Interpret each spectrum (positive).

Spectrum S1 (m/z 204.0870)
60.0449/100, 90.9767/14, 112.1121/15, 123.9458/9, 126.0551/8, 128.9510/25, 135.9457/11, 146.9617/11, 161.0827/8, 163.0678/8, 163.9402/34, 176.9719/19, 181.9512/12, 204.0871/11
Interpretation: Tentative composition C8H14NO5+. The call may need more than this one scan. Observed at 9.8 min.

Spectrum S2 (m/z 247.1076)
61.0111/12, 86.0965/17, 144.0809/13 C10H10N+ (loss of C3H5NO3), 156.0809/100 C11H10N+ (loss of C2H5NO3), 157.0840/16, 174.0917/20 C11H12NO+ (loss of C2H3NO2), 184.0430/14, 184.0757/13 C12H10NO+ (loss of CH5NO2), 188.0708/19 C11H10NO2+ (loss of C2H5NO), 224.9271/11, 229.0970/15 C13H13N2O2+ (loss of H2O), 230.0482/36, 230.0812/26 C13H12NO3+ (loss of NH3), 247.1079/14 precursor
Interpretation: C13H15N2O3+; most likely C13H14N2O3 as [M+H]+. No structure assigned. Observed at 1.8 min.
Ranked candidates for C13H14N2O3 [M+H]+: O=C(O)C1Cc2c([nH]c3ccccc23)C(CO)N1 (0.28); N-Acetyltryptophan, CC(=O)NC(Cc1c[nH]c2ccccc12)C(=O)O (0.04); not listed (0.68)

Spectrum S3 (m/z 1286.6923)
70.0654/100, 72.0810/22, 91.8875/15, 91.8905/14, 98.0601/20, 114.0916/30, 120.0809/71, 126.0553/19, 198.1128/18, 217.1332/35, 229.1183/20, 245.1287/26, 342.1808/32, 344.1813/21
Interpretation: Small ions: 126.0553 C6H8NO2+, 120.0809 C8H10N+, 114.0916 C6H12NO+, 98.0601 C5H8NO+, 72.0810 C4H10N+, 70.0654 C4H8N+. Observed at 3.6 min.

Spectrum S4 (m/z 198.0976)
69.0338/11 C4H5O+ (loss of C2H11NO5), 70.0654/24 C4H8N+ (loss of C2H8O6), 84.0809/11 C5H10N+ (loss of CH6O6), 85.0285/100 C4H5O2+ (loss of C2H11NO4), 97.0284/16 C5H5O2+ (loss of CH11NO4), 114.0662/14, 125.0028/11, 125.0711/15, 127.0392/42 C6H7O3+ (loss of H9NO3), 128.9510/22, 145.0497/31 C6H9O4+ (loss of 2 H2O + NH3), 153.1023/22, 154.0864/11, 181.0974/18
Interpretation: Tentative composition C6H16NO6+. Observed at 0.8 min.

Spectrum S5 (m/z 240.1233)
58.9200/8, 70.0656/24 C4H8N+ (loss of C8H10O4), 86.0966/55 C5H12N+ (loss of C7H6O4), 89.0598/11 C4H9O2+ (loss of C8H9NO2), 91.8897/24, 108.0446/41 C6H6NO+ (loss of C6H12O3), 110.0716/10, 126.0552/42 C6H8NO2+ (loss of C6H10O2), 129.1027/14, 156.0770/18, 197.1293/13, 222.1135/9 C12H16NO3+ (loss of H2O), 234.1817/8, 240.1233/100 precursor
Interpretation: Tentative composition C12H18NO4+. The call may need more than this one scan. Observed at 1.6 min.

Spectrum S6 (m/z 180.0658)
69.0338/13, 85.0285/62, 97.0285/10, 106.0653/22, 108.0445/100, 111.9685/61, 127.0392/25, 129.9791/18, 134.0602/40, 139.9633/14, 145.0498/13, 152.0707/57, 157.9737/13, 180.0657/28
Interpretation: Precursor loses CO to 152.0707, CH2O2 to 134.0602, C2H2O3 to 106.0653. Small ions: 152.0707 C8H10NO2+, 127.0392 C6H7O3+, 108.0445 C6H6NO+, 106.0653 C7H8N+, 97.0285 C5H5O2+, 85.0285 C4H5O2+, 69.0338 C4H5O+. Observed at 1.5 min.

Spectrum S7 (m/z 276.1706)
60.0448/16 C2H6NO+, 70.0654/31 C4H8N+, 72.0810/35 C4H10N+, 84.0445/14 C4H6NO+ (loss of C11H16N2O), 84.0809/56 C5H10N+ (loss of C10H12N2O2), 86.0965/68 C5H12N+ (loss of C10H10N2O2), 114.0915/19 C6H12NO+ (loss of C9H10N2O), 120.0809/40 C8H10N+ (loss of C7H12N2O2), 129.1024/37 C6H13N2O+ (loss of C9H9NO), 132.1021/15 C6H14NO2+ (loss of C9H8N2), 175.0869/16 C10H11N2O+ (loss of C5H11NO), 231.1491/21 C14H19N2O+ (loss of CH3NO), 259.1441/100 C15H19N2O2+ (loss of NH3), 276.1706/78 precursor
Interpretation: Tentative composition C15H22N3O2+. This scan alone may not settle the call. Observed at 0.7 min.

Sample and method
Species: Lactobacillus plantarum
Acquired on: Q Exactive
Preparation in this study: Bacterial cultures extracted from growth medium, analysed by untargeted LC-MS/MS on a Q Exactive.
Treatment: no bile acids (control)
Material: bacterial culture
Strain: G000203855 | Lactiplantibacillus plantarum ATCC BAA 793
Time: 0 h
Project: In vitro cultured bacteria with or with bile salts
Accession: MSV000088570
